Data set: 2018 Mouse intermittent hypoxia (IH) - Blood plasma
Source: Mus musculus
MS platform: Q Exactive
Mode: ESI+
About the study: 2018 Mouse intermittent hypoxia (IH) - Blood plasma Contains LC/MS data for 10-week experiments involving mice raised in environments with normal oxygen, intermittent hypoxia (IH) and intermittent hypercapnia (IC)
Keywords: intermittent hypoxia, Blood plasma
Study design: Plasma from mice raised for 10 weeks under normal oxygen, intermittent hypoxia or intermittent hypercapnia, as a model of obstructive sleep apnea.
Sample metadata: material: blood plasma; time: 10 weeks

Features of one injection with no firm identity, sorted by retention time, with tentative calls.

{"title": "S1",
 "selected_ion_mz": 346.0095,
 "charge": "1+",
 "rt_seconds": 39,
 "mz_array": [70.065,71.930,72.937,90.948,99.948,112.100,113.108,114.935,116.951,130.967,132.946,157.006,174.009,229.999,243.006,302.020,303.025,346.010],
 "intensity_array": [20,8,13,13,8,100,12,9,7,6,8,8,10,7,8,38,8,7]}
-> Reads as iron adduct ion (FeC10H14N2O8+). Estimated probability 0.67.

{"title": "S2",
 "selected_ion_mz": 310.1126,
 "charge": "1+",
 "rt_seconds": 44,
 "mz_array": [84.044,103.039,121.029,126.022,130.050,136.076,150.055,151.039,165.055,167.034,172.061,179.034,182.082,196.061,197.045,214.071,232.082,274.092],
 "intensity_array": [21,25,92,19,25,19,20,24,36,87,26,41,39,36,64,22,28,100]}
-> [M+H]+ of C11H19NO9; probably N-acetylneuraminate, CC(=O)NC1C(O)CC(O)(C(=O)O)OC1C(O)C(O)CO or a near isomer. Estimated probability 0.83.
Peak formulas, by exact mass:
274.092 = C11H16NO7+ (2 H2O lost)
232.082 = C9H14NO6+ (C2H6O3 lost)
214.071 = C9H12NO5+ (C2H8O4 lost)
197.045 = C9H9O5+
196.061 = C9H10NO4+
182.082 = C9H12NO3+
179.034 = C9H7O4+
172.061 = C7H10NO4+
167.034 = C8H7O4+
165.055 = C9H9O3+
151.039 = C8H7O3+
150.055 = C8H8NO2+
136.076 = C8H10NO+
130.050 = C5H8NO3+
121.029 = C7H5O2+
103.039 = C4H7O3+
84.044 = C4H6NO+
Chance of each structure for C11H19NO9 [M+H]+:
N-acetylneuraminate, CC(=O)NC1C(O)CC(O)(C(=O)O)OC1C(O)C(O)CO: 0.36
Aceneuramic acid, CC(=O)NC(C(O)CC(=O)C(=O)O)C(O)C(O)C(O)CO: 0.06
CC(=O)NC1C(O)CC(O)(C(=O)O)OC(CO)C(O)C1O: 0.05
something else: 0.53

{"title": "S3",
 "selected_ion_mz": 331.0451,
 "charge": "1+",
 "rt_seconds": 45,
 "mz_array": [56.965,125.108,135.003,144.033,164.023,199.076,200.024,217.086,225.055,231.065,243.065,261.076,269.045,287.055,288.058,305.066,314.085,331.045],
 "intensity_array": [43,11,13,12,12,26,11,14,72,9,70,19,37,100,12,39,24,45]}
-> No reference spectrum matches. No confident formula. Losses from the precursor: CO2 to 287.055. Low-mass fragments fit 125.108 C7H13N2+.

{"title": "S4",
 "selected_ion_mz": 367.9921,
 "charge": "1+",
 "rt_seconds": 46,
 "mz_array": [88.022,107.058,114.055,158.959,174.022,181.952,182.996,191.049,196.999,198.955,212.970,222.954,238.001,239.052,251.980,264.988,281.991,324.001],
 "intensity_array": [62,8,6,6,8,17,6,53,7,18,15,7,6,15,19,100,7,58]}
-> Reads as iron adduct ion (FeC9H14NO11+). A better scan would help confirm this. Estimated probability 0.77.

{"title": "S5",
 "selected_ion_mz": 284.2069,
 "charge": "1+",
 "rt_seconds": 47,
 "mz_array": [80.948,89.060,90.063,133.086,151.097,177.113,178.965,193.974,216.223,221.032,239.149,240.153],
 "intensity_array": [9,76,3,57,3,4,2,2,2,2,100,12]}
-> Tentatively 3,6,9,12,15-Pentaoxaheptadecan-1-ol, CCOCCOCCOCCOCCOCCO (C12H26O6, [M+NH4]+). Estimated probability 0.54.
Peak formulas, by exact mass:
239.149 = C10H23O6+ (C2H7N lost)
133.086 = C6H13O3+
89.060 = C4H9O2+
Chance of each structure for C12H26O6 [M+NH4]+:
3,6,9,12,15-Pentaoxaheptadecan-1-ol, CCOCCOCCOCCOCCOCCO: 0.54
something else: 0.46

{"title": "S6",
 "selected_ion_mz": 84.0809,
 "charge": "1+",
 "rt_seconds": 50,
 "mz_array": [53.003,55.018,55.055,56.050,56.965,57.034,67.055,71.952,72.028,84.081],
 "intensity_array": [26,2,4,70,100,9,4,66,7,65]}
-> Ion formula C5H10N+; adduct and structure open.

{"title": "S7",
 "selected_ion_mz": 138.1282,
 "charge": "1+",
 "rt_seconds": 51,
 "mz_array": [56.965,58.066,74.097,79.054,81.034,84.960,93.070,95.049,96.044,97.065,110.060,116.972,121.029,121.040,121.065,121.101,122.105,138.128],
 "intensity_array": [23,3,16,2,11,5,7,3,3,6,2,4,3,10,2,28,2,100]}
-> Ion formula probably C9H16N+.

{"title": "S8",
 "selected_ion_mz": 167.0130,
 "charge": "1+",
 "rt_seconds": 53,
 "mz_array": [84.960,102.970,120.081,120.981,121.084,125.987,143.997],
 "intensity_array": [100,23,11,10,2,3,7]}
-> Reads as calcium adduct ion (CaC5H7N2O2+). Estimated probability 0.86.

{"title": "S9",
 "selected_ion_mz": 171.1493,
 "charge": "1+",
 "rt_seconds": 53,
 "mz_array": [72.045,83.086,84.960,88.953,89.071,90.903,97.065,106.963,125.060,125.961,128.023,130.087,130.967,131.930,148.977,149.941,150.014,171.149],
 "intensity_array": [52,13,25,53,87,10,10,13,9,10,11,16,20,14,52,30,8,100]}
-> Ion formula C9H19N2O+; adduct and structure open.

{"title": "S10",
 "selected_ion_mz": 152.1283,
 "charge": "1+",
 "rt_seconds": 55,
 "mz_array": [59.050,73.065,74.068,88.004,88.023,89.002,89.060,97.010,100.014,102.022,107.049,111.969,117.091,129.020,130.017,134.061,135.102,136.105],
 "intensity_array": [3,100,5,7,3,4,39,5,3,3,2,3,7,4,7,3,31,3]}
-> [M+NH4]+ of C6H14O3, probably 2-(2-Ethoxyethoxy)ethanol, CCOCCOCCO. Estimated probability 0.79.
Peak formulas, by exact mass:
135.102 = C6H15O3+ (NH3 lost)
117.091 = C6H13O2+ (H2O + NH3 lost)
89.060 = C4H9O2+ (C2H9NO lost)
73.065 = C4H9O+ (C2H9NO2 lost)
Chance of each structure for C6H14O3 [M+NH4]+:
2-(2-Ethoxyethoxy)ethanol, CCOCCOCCO: 0.79
something else: 0.21

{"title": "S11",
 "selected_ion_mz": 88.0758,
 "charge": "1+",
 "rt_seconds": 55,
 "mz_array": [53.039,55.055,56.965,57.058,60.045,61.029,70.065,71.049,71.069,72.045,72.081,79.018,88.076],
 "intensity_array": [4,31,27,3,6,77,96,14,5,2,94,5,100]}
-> Ion C4H10NO+, likely [M+H]+ of C4H9NO; structure open.

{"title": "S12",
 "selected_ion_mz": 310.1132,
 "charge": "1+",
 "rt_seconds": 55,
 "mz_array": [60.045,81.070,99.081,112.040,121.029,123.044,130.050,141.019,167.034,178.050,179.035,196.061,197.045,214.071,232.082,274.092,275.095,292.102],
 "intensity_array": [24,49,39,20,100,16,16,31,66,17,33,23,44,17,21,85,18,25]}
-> [M+H]+ of C11H19NO9; probably N-acetylneuraminate, CC(=O)NC1C(O)CC(O)(C(=O)O)OC1C(O)C(O)CO or a near isomer. Estimated probability 0.74.
Peak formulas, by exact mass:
292.102 = C11H18NO8+ (H2O lost)
274.092 = C11H16NO7+ (2 H2O lost)
232.082 = C9H14NO6+ (C2H6O3 lost)
214.071 = C9H12NO5+ (C2H8O4 lost)
197.045 = C9H9O5+
196.061 = C9H10NO4+
179.035 = C9H7O4+
178.050 = C9H8NO3+
167.034 = C8H7O4+
141.019 = C6H5O4+
130.050 = C5H8NO3+
123.044 = C7H7O2+
121.029 = C7H5O2+
112.040 = C5H6NO2+
99.081 = C6H11O+
81.070 = C6H9+
60.045 = C2H6NO+
Chance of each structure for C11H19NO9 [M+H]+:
N-acetylneuraminate, CC(=O)NC1C(O)CC(O)(C(=O)O)OC1C(O)C(O)CO: 0.30
Aceneuramic acid, CC(=O)NC(C(O)CC(=O)C(=O)O)C(O)C(O)C(O)CO: 0.08
CC(=O)NC(C(O)C(O)CO)C1OC(O)(C(=O)O)CC1O: 0.04
CC(=O)NC1C(O)CC2(OC1C(O)C(O)CO)OC2(O)O: 0.03
something else: 0.55

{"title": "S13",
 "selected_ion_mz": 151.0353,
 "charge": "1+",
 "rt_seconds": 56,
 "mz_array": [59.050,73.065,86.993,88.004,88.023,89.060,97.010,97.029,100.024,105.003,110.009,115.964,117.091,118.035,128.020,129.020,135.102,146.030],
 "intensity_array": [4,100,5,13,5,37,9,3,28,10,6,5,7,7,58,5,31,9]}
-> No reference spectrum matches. No confident formula.

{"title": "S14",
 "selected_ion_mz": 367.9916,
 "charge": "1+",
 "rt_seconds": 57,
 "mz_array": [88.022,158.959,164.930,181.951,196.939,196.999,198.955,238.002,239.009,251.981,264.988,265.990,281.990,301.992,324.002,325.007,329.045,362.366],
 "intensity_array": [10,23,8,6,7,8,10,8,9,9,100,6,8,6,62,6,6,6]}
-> Reads as iron adduct ion (FeC9H14NO11+). Estimated probability 0.80.

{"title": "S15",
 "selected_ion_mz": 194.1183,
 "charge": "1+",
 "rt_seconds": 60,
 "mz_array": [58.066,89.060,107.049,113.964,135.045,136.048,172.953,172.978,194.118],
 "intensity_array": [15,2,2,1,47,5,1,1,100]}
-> Ion C11H16NO2+, likely [M]+ of C11H16NO2; structure open. Estimated probability 0.87.
Peak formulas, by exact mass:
194.118 = precursor
135.045 = C8H7O2+ (C3H9N lost)
58.066 = C3H8N+
Chance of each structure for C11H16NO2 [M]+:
(4-carboxyphenyl)methyl-trimethylazanium, C[N+](C)(C)Cc1ccc(C(=O)O)cc1: 0.55
(3-carboxyphenyl)methyl-trimethylazanium, C[N+](C)(C)Cc1cccc(C(=O)O)c1: 0.06
something else: 0.39

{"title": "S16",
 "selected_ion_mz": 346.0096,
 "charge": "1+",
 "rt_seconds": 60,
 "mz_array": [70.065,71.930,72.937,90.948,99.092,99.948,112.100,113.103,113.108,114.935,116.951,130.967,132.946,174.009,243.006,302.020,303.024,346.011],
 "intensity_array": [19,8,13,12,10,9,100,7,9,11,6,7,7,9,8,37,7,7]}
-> Reads as iron adduct ion (FeC10H14N2O8+). Estimated probability 0.67.

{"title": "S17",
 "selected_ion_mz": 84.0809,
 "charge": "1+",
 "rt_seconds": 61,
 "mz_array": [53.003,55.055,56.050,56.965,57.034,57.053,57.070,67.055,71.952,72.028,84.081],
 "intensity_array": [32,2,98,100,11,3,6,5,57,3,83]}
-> Ion formula C5H10N+; adduct and structure open.

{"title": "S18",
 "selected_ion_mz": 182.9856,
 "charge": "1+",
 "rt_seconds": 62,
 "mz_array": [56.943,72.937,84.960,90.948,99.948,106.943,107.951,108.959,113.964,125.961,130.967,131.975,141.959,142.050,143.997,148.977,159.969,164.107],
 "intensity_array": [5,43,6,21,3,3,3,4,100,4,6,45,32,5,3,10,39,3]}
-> Likely inorganic or metal-containing ion. Estimated probability 0.80.

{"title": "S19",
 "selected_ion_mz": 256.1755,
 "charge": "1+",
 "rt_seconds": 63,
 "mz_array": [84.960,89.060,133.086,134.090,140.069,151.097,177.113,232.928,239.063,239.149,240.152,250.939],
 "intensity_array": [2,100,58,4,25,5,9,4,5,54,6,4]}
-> [M+NH4]+ of C10H22O6, probably pentaethylene glycol, OCCOCCOCCOCCOCCO. Estimated probability 0.82.
Peak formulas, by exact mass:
239.149 = C10H23O6+ (NH3 lost)
177.113 = C8H17O4+ (C2H9NO2 lost)
151.097 = C6H15O4+
133.086 = C6H13O3+
89.060 = C4H9O2+
Chance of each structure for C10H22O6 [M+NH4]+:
pentaethylene glycol, OCCOCCOCCOCCOCCO: 0.82
something else: 0.18

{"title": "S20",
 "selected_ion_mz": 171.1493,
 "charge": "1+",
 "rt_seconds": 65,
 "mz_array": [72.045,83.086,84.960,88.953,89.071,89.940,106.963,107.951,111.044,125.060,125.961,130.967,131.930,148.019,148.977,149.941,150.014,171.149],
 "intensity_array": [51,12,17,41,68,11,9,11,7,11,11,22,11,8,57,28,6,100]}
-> Ion formula C9H19N2O+; adduct and structure open.

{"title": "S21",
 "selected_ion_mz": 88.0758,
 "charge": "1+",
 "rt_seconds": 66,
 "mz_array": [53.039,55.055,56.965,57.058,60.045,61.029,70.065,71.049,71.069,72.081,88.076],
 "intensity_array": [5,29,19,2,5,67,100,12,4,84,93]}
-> Ion formula C4H10NO+; adduct and structure open. May be an in-source fragment.

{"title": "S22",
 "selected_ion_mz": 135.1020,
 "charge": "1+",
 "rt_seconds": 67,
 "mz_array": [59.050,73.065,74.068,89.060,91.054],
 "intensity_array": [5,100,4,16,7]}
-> [M+H]+ of C6H14O3, probably 2-(2-Ethoxyethoxy)ethanol, CCOCCOCCO. Estimated probability 0.80.
Peak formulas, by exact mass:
89.060 = C4H9O2+ (C2H6O lost)
73.065 = C4H9O+ (C2H6O2 lost)
59.050 = C3H7O+ (C3H8O2 lost)
Chance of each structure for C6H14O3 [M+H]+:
2-(2-Ethoxyethoxy)ethanol, CCOCCOCCO: 0.80
something else: 0.20

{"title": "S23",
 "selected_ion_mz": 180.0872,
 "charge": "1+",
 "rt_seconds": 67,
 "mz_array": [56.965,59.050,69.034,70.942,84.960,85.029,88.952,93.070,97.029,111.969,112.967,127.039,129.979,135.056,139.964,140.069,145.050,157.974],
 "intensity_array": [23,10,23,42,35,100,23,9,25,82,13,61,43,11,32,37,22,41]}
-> Ion formula C6H14NO5+; adduct and structure open.

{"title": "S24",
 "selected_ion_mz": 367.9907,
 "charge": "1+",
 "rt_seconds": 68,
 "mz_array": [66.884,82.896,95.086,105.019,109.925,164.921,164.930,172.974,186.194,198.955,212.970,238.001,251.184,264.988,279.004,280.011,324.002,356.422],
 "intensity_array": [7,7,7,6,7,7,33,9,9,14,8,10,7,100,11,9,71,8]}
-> Reads as iron adduct ion (FeC9H14NO11+). A better scan would help confirm this. Estimated probability 0.76.

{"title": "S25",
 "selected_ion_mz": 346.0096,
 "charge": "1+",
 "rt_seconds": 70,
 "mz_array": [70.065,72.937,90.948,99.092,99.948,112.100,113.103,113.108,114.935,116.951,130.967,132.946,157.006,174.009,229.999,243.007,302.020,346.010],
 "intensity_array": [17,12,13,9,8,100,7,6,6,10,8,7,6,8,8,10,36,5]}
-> Reads as iron adduct ion (FeC10H14N2O8+). Estimated probability 0.67.
